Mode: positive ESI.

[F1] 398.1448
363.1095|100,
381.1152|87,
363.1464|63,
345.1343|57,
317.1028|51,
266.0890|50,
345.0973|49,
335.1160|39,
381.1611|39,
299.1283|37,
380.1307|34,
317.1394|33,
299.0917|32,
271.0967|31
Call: Ion formula C18H24NO9+; adduct and structure open. Retention time: 175 s.

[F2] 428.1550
393.1162|100,
202.1439|87 (C10H20NO3+),
411.1296|64 (C19H23O10+),
375.1080|63 (C19H19O8+),
347.1137|49 (C18H19O7+),
375.1458|38,
329.1028|37 (C18H17O6+),
301.1076|36 (C17H17O5+),
365.1244|28 (C18H21O8+),
357.1333|27,
357.0983|27 (C19H17O7+),
329.1387|25,
227.1754|25,
283.0969|21 (C17H15O4+)
Call: Ion formula C19H26NO10+; adduct and structure open. Retention time: 167 s.

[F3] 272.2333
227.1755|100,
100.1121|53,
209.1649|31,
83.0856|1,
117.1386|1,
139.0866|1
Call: Neutral losses: C2H7N to 227.1755. Candidate ion formulas, none certain: C14H30N3O2+ 0.88. If right, neutral C14H29N3O2, [M+H]+. If C14H30N3O2+: fragments: 227.1755 C12H23N2O2+, 209.1649 C12H21N2O+, 100.1121 C6H14N+. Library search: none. Retention time: 164 s.

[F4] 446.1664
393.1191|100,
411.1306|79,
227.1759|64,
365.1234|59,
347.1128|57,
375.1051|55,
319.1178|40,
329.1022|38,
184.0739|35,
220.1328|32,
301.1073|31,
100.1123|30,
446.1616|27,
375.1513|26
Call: Neutral losses: H2O + NH3 to 411.1306. Candidate ion formulas, none certain: C16H30N3NaO8P+ 0.68. If right, neutral C16H30N3O8P, [M+Na]+. If C16H30N3NaO8P+: assigned ions: 227.1759 C12H23N2O2+, 220.1328 C13H18NO2+, 100.1123 C6H14N+. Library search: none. Retention time: 163 s.

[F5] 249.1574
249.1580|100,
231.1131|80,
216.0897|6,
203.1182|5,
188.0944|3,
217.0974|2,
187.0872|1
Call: Ion formula C12H22N2NaO2+; adduct and structure open. Another ion of the same compound would help confirm this. Retention time: 163 s.

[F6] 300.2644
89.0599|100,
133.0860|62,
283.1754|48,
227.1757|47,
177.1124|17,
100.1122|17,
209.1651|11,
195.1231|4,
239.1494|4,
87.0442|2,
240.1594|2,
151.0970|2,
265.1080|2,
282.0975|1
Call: Low-mass fragments fit 100.1122 C6H14N+, 89.0599 C4H9O2+. Often a marker: 89.0599 (polyethylene glycol unit); isomers are possible. No formula scored well. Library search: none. Retention time: 171 s.

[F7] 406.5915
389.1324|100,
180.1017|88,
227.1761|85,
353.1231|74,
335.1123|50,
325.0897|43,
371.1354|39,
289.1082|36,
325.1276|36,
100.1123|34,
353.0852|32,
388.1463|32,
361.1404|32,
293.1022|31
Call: Low-mass fragments fit 100.1123 C6H14N+. No formula scored well. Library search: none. Retention time: 170 s.

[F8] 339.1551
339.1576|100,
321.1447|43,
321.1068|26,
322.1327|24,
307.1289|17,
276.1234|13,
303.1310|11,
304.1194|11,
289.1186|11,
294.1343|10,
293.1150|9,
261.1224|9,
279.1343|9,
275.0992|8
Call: Neutral losses: H2O to 321.1447, CH4O to 307.1289, CH3NO to 294.1343, C2H4O2 to 279.1343. No formula scored well. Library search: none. Retention time: 167 s.

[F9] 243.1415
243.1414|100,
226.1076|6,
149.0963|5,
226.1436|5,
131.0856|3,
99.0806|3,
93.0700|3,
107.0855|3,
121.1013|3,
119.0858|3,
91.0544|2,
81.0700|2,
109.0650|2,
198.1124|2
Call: Low-mass fragments fit 121.1013 C9H13+, 109.0650 C7H9O+, 107.0855 C8H11+, 99.0806 C6H11O+, 93.0700 C7H9+, 81.0700 C6H9+. No formula scored well. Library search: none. Retention time: 162 s.

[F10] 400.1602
365.1247|100,
347.1130|73 (C18H19O7+),
319.1183|60 (C17H19O6+),
383.1364|47,
301.1076|45 (C17H17O5+),
104.1071|31,
329.1027|28 (C18H17O6+),
184.0738|28 (C9H12O4+•),
337.1306|27,
273.1125|26 (C16H17O4+),
365.0865|25,
319.0816|22 (C16H15O7+),
347.1501|21,
283.0969|19 (C17H15O4+)
Call: Ion formula C18H26NO9+; adduct and structure open. Retention time: 166 s.

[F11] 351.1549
351.1563|100 (C17H23N2O6+ precursor),
333.1447|33 (C17H21N2O5+),
333.1071|17,
319.1287|15 (C16H19N2O5+),
334.1357|14,
305.1495|8 (C16H21N2O4+),
315.1320|7,
227.1760|7,
301.1181|7 (C16H17N2O4+),
305.1121|7,
288.1230|6 (C16H18NO4+),
291.1337|6 (C15H19N2O4+),
273.1220|6,
124.0760|5 (C7H10NO+)
Call: Best ion formula, uncertain: C17H23N2O6+. Retention time: 169 s.

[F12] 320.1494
320.1502|100 (C17H22NO5+ precursor),
230.1543|62 (C15H20NO+),
258.1494|25 (C16H20NO2+),
276.1600|9 (C16H22NO3+),
202.1228|7 (C13H16NO+),
240.1393|4 (C16H18NO+),
202.1594|4 (C14H20N+),
285.0970|3,
168.1022|3 (C9H14NO2+),
302.1435|3,
303.1350|3,
267.0870|3,
239.0916|3 (C12H15O5+),
302.1119|3
Call: Ion C17H22NO5+, likely [M+H]+ of C17H21NO5; structure open. Retention time: 165 s.

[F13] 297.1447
297.1436|100 (C14H21N2O5+ precursor),
279.1319|38,
233.1295|34 (C13H17N2O2+),
280.1165|26,
110.0603|16 (C6H8NO+),
190.1227|16 (C12H16NO+),
234.1128|14 (C13H16NO3+),
261.1207|14,
279.0959|11,
188.1071|11 (C12H14NO+),
262.1073|11 (C14H16NO4+),
252.1227|10 (C13H18NO4+),
124.0759|10 (C7H10NO+),
265.1170|9
Call: Ion formula C14H21N2O5+; adduct and structure open. Retention time: 160 s.

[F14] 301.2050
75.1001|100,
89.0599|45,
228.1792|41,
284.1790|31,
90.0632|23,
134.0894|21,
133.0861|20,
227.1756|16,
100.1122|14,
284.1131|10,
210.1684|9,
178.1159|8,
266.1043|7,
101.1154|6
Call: Neutral losses: NH3 to 284.1790. Low-mass fragments fit 100.1122 C6H14N+, 89.0599 C4H9O2+. Often a marker: 89.0599 (polyethylene glycol unit); isomers are possible. No formula scored well. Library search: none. Retention time: 171 s.

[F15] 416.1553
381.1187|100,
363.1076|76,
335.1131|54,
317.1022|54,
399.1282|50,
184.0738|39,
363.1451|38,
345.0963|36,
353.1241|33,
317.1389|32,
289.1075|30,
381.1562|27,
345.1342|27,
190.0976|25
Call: Neutral losses: NH3 to 399.1282, H2O + NH3 to 381.1187. Candidate ion formulas, none certain: C18H26NO10+ 0.73. If C18H26NO10+: peaks explained: 399.1282 C18H23O10+, 381.1187 C18H21O9+, 363.1076 C18H19O8+, 353.1241 C17H21O8+, 345.0963 C18H17O7+, 335.1131 C17H19O7+, 317.1022 C17H17O6+, 289.1075 C16H17O5+. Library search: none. Retention time: 168 s.

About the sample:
Source given for the study: Ocean Environmental Samples
MS platform: Q Exactive
Method: Q Exactive
Data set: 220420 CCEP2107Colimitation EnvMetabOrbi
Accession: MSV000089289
